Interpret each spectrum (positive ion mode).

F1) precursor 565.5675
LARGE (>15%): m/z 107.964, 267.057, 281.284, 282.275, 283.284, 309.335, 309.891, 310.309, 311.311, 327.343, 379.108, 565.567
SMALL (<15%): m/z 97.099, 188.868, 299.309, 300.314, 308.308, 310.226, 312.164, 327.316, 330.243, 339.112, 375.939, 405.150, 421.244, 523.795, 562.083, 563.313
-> Composition C36H73N2O2+; not identified further. This scan alone may not settle the call. Some main peaks are unassigned, so the spectrum may be mixed. Retention 9.0 min.

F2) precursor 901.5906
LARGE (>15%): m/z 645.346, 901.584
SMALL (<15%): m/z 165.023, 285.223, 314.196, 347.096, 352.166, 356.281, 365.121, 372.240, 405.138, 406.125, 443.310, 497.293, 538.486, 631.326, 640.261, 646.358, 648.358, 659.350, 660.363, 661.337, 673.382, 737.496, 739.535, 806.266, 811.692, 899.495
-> Mass differences fit C6H10O5 to 739.535. No confident formula. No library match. Retention 9.1 min.

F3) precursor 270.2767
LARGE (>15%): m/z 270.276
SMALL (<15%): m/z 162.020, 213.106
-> Best ion formula, uncertain: C17H36NO+. This scan alone may not settle the call. Retention 9.4 min.

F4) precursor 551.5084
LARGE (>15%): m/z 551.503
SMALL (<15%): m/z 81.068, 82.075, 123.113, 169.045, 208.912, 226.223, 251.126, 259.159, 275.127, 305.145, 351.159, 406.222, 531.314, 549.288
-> Best ion formula, uncertain: C35H67O4+. This scan alone may not settle the call. Retention 9.8 min.

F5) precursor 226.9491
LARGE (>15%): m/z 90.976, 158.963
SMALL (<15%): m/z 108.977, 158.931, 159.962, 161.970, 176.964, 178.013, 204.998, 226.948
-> Probably not a sample metabolite as such: salt cluster ion, C3HO4F3Na3+. This scan alone may not settle the call. (p = 0.95). Retention 9.9 min.

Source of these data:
Source: Staphylococcus aureus
Instrument: maXis
Study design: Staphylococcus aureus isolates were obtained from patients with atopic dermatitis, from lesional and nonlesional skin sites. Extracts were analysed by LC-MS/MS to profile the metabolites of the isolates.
Material: bacterial isolate extract
Clinical group: atopic dermatitis
Extract: ethyl acetate/methanol 50/50, SPE Oasis HLB
Data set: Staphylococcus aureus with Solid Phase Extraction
